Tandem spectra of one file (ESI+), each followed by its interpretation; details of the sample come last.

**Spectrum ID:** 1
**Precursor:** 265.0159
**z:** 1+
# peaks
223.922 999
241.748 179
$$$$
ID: Reads as inorganic or metal-containing ion. A better scan would help confirm this. tR 288 s. Collision energy 35.

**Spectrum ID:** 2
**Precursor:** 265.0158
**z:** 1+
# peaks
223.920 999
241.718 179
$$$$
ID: Reads as inorganic or metal-containing ion. A better scan would help confirm this. tR 290 s. Collision energy 35.

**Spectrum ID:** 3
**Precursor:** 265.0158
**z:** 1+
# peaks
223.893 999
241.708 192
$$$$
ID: Reads as inorganic or metal-containing ion. A better scan would help confirm this. tR 293 s. Collision energy 35.

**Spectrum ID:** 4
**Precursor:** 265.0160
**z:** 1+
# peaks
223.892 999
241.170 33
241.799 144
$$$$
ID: Reads as inorganic or metal-containing ion. A better scan would help confirm this. tR 296 s. Collision energy 35.

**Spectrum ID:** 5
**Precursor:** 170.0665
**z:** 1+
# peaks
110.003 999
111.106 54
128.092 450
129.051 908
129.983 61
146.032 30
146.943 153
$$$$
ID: Probably not a sample metabolite as such: magnesium adduct ion, MgC7H11N2Na+. A better scan would help confirm this. tR 300 s. Collision energy 35.

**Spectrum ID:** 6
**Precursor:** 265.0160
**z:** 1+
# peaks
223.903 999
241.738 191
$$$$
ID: Reads as inorganic or metal-containing ion. tR 300 s. Collision energy 35.

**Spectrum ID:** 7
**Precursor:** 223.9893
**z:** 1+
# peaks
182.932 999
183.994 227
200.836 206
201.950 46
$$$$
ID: Reads as inorganic or metal-containing ion. tR 301 s. Collision energy 35.

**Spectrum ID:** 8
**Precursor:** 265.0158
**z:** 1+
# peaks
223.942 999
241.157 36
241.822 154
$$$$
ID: Reads as inorganic or metal-containing ion. tR 302 s. Collision energy 35.

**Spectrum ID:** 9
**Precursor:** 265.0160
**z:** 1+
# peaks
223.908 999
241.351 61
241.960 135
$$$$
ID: Reads as inorganic or metal-containing ion. A better scan would help confirm this. tR 303 s. Collision energy 35.

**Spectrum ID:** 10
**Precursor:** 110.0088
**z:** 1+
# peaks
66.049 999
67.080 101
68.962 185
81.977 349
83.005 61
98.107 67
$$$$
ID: Reads as inorganic or metal-containing ion. A better scan would help confirm this. tR 304 s. Collision energy 35.

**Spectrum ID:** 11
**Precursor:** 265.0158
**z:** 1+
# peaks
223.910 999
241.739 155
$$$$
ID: Reads as inorganic or metal-containing ion. A better scan would help confirm this. tR 306 s. Collision energy 35.

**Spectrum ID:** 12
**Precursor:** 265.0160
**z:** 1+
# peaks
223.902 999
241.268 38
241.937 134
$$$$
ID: Reads as inorganic or metal-containing ion. A better scan would help confirm this. tR 307 s. Collision energy 35.

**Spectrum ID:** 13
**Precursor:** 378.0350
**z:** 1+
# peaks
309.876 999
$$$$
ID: Reads as inorganic or metal-containing ion. A better scan would help confirm this. tR 316 s. Collision energy 35.

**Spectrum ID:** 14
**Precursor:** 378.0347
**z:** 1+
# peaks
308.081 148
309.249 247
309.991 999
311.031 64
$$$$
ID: Reads as inorganic or metal-containing ion. A better scan would help confirm this. tR 319 s. Collision energy 35.

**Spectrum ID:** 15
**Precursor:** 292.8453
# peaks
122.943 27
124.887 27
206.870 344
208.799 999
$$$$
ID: Reads as inorganic or metal-containing ion. A better scan would help confirm this. tR 332 s. Collision energy 35.

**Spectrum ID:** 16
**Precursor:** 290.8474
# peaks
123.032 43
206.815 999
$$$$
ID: Reads as inorganic or metal-containing ion. tR 340 s. Collision energy 35.

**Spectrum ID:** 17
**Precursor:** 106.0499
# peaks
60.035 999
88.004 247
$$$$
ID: Tentative composition C3H8NO3+. A better scan would help confirm this. Much of the strong signal is not assigned to this ion. tR 345 s. Collision energy 35.

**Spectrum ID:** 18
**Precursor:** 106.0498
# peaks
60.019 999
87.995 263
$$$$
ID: Tentative composition C3H8NO3+. A better scan would help confirm this. Much of the strong signal is not assigned to this ion. tR 346 s. Collision energy 35.

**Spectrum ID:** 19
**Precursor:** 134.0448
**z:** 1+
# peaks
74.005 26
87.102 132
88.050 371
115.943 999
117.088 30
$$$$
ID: Tentative composition C4H8NO4+. A better scan would help confirm this. Much of the strong signal is not assigned to this ion. tR 347 s. Collision energy 35.

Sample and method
Listed for the study as a whole: Jatropha curcas, blank sample
Mass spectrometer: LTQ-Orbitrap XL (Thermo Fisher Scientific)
Run details: tissue: fruit; organism: Jatropha curcas; isolate: KDRI2022_SE15_JC0001; dev stage: stage 1 (female flower-buds)
Data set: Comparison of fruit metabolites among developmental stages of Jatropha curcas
